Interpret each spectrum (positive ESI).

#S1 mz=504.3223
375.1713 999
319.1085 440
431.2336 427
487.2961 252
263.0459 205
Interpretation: Tentatively CC(C)(C)c1cc2c(c(C(C)(C)C)c1)OP(=O)(O)Oc1c(cc(C(C)(C)C)cc1C(C)(C)C)C2 (C29H43O4P, [M+NH4]+). Estimated probability 0.63. Elutes at 399 s.
Candidates for C29H43O4P [M+NH4]+, with the chance of each: CC(C)(C)c1cc2c(c(C(C)(C)C)c1)OP(=O)(O)Oc1c(cc(C(C)(C)C)cc1C(C)(C)C)C2 (63%); none of these (37%)
Peaks: 263.0459: C13H12O4P+; 319.1085: C17H20O4P+ loss of C12H27N; 375.1713: C21H28O4P+ loss of C8H19N; 431.2336: C25H36O4P+ loss of C4H11N; 487.2961: C29H44O4P+ loss of NH3

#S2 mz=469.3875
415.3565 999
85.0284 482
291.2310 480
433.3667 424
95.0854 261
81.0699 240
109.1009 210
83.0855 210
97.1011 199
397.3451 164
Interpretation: Tentative composition C28H53O5+. Estimated probability 0.71. Elutes at 401 s.
Peaks: 81.0699: C6H9+; 83.0855: C6H11+; 85.0284: C4H5O2+; 95.0854: C7H11+; 97.1011: C7H13+; 109.1009: C8H13+; 397.3451: C28H45O+ loss of H8O4; 415.3565: C28H47O2+ loss of 3 H2O; 433.3667: C28H49O3+ loss of 2 H2O

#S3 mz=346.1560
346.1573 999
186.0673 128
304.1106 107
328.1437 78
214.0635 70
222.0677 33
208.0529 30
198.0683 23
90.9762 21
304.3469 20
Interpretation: Tentative composition C19H25NO3P+. Estimated probability 0.64. Elutes at 401 s.
Candidates for C19H26NO4P [M+H-H2O]+, with the chance of each: COc1ccccc1C(O)P(=O)(OC(C)C)c1ccc(N(C)C)cc1 (46%); CCCOP(=O)(c1ccc(N(C)C)cc1)C(O)c1ccccc1OC (4%); none of these (50%)
Peaks: 214.0635: C9H13NO3P+ loss of C10H12; 304.1106: C16H19NO3P+ loss of C3H6; 346.1573: C19H25NO3P+ (precursor)

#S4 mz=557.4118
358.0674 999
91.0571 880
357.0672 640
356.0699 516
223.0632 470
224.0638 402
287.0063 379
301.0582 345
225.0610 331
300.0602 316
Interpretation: No annotation. Elutes at 402 s.

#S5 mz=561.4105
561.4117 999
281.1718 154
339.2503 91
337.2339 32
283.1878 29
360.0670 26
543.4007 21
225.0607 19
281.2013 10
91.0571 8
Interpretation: Likely formula C32H58O6 ([M+Na]+, ion C32H58NaO6+). Another ion of the same compound would help confirm this. Estimated probability 0.83. Elutes at 402 s.
Peaks: 281.1718: C14H26NaO4+; 283.1878: C14H28NaO4+; 337.2339: C18H34NaO4+; 339.2503: C18H36NaO4+; 543.4007: C32H56NaO5+ loss of H2O; 561.4117: C32H58NaO6+ (precursor)

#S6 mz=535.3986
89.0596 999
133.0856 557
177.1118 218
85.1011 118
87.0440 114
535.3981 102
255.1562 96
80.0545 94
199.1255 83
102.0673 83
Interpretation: Tentative composition C30H56NaO6+. A better scan would help confirm this. Estimated probability 0.70. Elutes at 403 s.
Peaks: 85.1011: C6H13+; 87.0440: C4H7O2+; 255.1562: C12H24NaO4+; 535.3981: C30H56NaO6+ (precursor)

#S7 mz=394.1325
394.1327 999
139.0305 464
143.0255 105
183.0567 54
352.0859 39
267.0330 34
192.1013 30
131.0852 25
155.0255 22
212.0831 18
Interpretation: Candidate ion formulas, none certain: C21H26Cl2NO2+ 0.69. If right, neutral C21H25Cl2NO2, [M+H]+. Under C21H26Cl2NO2+: fragments: 352.0859 C18H20Cl2NO2+, 267.0330 C14H13Cl2O+, 192.1013 C11H14NO2+, 183.0567 C10H12ClO+, 155.0255 C8H8ClO+, 143.0255 C7H8ClO+, 139.0305 C8H8Cl+, 131.0852 C10H11+. Elutes at 407 s.

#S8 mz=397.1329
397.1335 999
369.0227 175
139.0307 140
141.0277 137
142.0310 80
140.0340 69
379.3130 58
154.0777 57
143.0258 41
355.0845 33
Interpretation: Not annotated. Elutes at 407 s.

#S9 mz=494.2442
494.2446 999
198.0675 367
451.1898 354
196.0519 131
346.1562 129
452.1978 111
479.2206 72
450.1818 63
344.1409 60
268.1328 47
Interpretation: Losses from the precursor: C3H6 to 452.1978. Candidate ion formulas, none certain: C29H37NO4P+ 0.13. Elutes at 411 s.

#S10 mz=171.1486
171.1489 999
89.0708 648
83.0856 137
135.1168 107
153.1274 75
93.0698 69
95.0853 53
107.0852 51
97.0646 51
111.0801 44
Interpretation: Likely formula C9H18N2O ([M+H]+, ion C9H19N2O+). Estimated probability 0.86. Elutes at 412 s.
Candidates for C9H18N2O [M+H]+, with the chance of each: 3-Cyclohexyl-1,1-dimethylurea, CN(C)C(=O)NC1CCCCC1 (24%); 1-Cyclohexyl-3-ethylurea, CCNC(=O)NC1CCCCC1 (5%); none of these (71%)
Peaks: 83.0856: C6H11+ loss of C3H8N2O; 89.0708: C3H9N2O+ loss of C6H10; 93.0698: C7H9+ loss of C2H10N2O; 95.0853: C7H11+ loss of C2H8N2O; 97.0646: C6H9O+ loss of C3H10N2; 107.0852: C8H11+ loss of CH8N2O; 111.0801: C7H11O+ loss of C2H8N2; 171.1489: C9H19N2O+ (precursor)

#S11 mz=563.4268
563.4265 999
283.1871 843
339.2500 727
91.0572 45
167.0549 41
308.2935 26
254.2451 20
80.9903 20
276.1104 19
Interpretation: Likely formula C32H60O6 ([M+Na]+, ion C32H60NaO6+). Another ion of the same compound would help confirm this. Estimated probability 0.83. Elutes at 413 s.
Peaks: 167.0549: C5H11O6+; 283.1871: C14H28NaO4+; 339.2500: C18H36NaO4+; 563.4265: C32H60NaO6+ (precursor)

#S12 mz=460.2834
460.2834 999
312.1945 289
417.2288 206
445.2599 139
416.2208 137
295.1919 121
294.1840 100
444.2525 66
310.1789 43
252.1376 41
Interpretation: Tentative composition C30H38NO3+. A better scan would help confirm this. Estimated probability 0.80. Elutes at 415 s.
Peaks: 252.1376: C17H18NO+; 294.1840: C20H24NO+ loss of C10H14O2; 295.1919: C20H25NO+•; 310.1789: C20H24NO2+ loss of C10H14O; 312.1945: C20H26NO2+ loss of C10H12O; 416.2208: C27H30NO3+ loss of C3H8; 417.2288: C27H31NO3+•; 444.2525: C29H34NO3+ loss of CH4; 445.2599: C29H35NO3+•; 460.2834: C30H38NO3+ (precursor)

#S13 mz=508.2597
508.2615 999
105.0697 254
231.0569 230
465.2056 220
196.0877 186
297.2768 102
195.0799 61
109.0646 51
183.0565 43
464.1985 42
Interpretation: Candidate ion formulas, none certain: C30H39NO4P+ 0.71. If right, neutral C30H38NO4P, [M+H]+. Under C30H39NO4P+: peaks explained: 464.1985 C27H31NO4P+, 195.0799 C14H11O+, 109.0646 C7H9O+, 105.0697 C8H9+. Elutes at 415 s.

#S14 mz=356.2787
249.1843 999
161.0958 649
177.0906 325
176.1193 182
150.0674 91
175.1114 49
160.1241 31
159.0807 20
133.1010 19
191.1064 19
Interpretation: Tentative composition C20H38NO4+. Estimated probability 0.78. Elutes at 417 s.
Peaks: 161.0958: C11H13O+ loss of C9H25NO3; 175.1114: C12H15O+ loss of C8H23NO3; 176.1193: C12H16O+•; 177.0906: C11H13O2+ loss of C9H25NO2

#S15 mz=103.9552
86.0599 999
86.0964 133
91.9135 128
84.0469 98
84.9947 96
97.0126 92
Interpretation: Unknown. Elutes at 419 s.

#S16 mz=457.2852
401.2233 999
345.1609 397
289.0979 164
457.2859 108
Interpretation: Likely formula C28H41O3P ([M+H]+, ion C28H42O3P+). Estimated probability 0.71. Elutes at 419 s.
Candidates for C28H41O3P [M+H]+, with the chance of each: CC(C)(C)c1cc(C(C)(C)C)c2op(O)oc3c(C(C)(C)C)cc(C(C)(C)C)cc3c2c1 (27%); none of these (73%)
Peaks: 289.0979: C16H18O3P+ loss of C12H24; 345.1609: C20H26O3P+ loss of C8H16; 401.2233: C24H34O3P+ loss of C4H8; 457.2859: C28H42O3P+ (precursor)

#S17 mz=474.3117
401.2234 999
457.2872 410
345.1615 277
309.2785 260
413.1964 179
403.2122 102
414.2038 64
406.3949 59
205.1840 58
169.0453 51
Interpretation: Tentative composition C28H45NO3P+. A better scan would help confirm this. Estimated probability 0.70. Elutes at 420 s.
Peaks: 345.1615: C20H26O3P+ loss of C8H19N; 401.2234: C24H34O3P+ loss of C4H11N; 457.2872: C28H42O3P+ loss of NH3

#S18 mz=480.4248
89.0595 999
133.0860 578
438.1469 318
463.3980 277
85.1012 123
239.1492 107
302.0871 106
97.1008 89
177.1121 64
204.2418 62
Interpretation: [M+NH4]+ of C26H54O6; a weak lead is 2-[2-[2-[2-(2-hexadecoxyethoxy)ethoxy]ethoxy]ethoxy]ethanol, CCCCCCCCCCCCCCCCOCCOCCOCCOCCOCCO or something close to it. Estimated probability 0.67. Elutes at 421 s.
Candidates for C26H54O6 [M+NH4]+, with the chance of each: 2-[2-[2-[2-(2-hexadecoxyethoxy)ethoxy]ethoxy]ethoxy]ethanol, CCCCCCCCCCCCCCCCOCCOCCOCCOCCOCCO (67%); none of these (33%)
Peaks: 85.1012: C6H13+; 97.1008: C7H13+; 239.1492: C10H23O6+; 463.3980: C26H55O6+ loss of NH3

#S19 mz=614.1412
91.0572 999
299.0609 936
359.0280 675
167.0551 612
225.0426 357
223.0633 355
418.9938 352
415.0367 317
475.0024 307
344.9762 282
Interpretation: Likely siloxane background ion. Estimated probability 0.95. Elutes at 425 s.

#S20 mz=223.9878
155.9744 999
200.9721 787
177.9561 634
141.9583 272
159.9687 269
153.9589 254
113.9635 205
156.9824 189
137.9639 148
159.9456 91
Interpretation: Likely inorganic or metal-containing ion. Estimated probability 0.80. Elutes at 427 s.

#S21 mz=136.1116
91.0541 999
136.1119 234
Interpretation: The ion is C9H14N+. A better scan would help confirm this. Estimated probability 0.98. Elutes at 428 s.
Peaks: 91.0541: C7H7+ loss of C2H7N; 136.1119: C9H14N+ (precursor)

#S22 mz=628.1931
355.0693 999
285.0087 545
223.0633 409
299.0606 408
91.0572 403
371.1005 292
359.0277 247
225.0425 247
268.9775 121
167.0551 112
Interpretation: Likely siloxane background ion. Estimated probability 0.95. Elutes at 429 s.

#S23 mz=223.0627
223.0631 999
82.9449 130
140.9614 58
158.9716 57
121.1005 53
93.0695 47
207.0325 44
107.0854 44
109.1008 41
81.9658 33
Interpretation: Fragments with one fitting formula: 107.0854 C8H11+, 93.0695 C7H9+. Elutes at 429 s.

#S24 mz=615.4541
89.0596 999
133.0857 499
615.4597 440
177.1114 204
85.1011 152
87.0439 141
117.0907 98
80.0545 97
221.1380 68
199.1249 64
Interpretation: Tentative composition C36H64NaO6+. A better scan would help confirm this. Estimated probability 0.56. Elutes at 430 s.
Peaks: 85.1011: C6H13+; 87.0439: C4H7O2+; 117.0907: C6H13O2+; 615.4597: C36H64NaO6+ (precursor)

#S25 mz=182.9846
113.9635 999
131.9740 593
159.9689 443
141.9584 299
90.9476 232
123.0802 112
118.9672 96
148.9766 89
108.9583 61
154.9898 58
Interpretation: Likely inorganic or metal-containing ion. Estimated probability 0.80. Elutes at 433 s.

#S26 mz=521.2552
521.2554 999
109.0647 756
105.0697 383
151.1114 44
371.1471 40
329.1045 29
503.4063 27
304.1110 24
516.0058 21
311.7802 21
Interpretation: Candidate ion formulas, none certain: C28H41O7S+ 0.58. If right, neutral C28H40O7S, [M+H]+. Under C28H41O7S+: peaks explained: 371.1471 C21H23O6+, 151.1114 C10H15O+, 109.0647 C7H9O+, 105.0697 C8H9+. Elutes at 434 s.

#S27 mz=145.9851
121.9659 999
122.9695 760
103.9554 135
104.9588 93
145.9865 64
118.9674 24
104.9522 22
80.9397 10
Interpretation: Likely inorganic or metal-containing ion. Estimated probability 0.80. Elutes at 436 s.

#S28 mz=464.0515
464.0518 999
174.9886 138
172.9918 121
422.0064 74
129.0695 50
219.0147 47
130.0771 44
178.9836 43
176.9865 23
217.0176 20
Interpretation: Losses from the precursor: C3H6 to 422.0064. Candidate ion formulas, none certain: C13H22NO13S2+ 0.79. Under C13H22NO13S2+: fragment formulas: 422.0064 C10H16NO13S2+, 219.0147 C8H11O3S2+, 217.0176 C4H9O10+, 178.9836 C5H7O3S2+, 176.9865 CH5O10+, 174.9886 C6H7O2S2+, 172.9918 C2H5O9+, 129.0695 C10H9+. Elutes at 438 s.

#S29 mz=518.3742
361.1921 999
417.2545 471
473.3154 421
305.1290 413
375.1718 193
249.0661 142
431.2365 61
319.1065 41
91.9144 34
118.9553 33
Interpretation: Losses from the precursor: C2H7N to 473.3154. Candidate ion formulas, none certain: C31H53NO3P+ 0.18. Elutes at 441 s.

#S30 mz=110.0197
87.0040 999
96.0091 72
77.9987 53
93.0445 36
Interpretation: Probably not a sample metabolite as such: magnesium adduct ion, MgC2H4N3O+. A better scan would help confirm this. Estimated probability 0.90. Elutes at 445 s.

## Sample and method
Species: Homo sapiens
Mass spectrometer: Q Exactive
Preparation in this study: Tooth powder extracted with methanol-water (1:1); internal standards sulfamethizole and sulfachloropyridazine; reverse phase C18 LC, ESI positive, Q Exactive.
Clinical group: no disease reported
Method: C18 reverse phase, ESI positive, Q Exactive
Material: tooth powder
Extract: methanol-water (1:1)
Title: phase2 1000 teeth
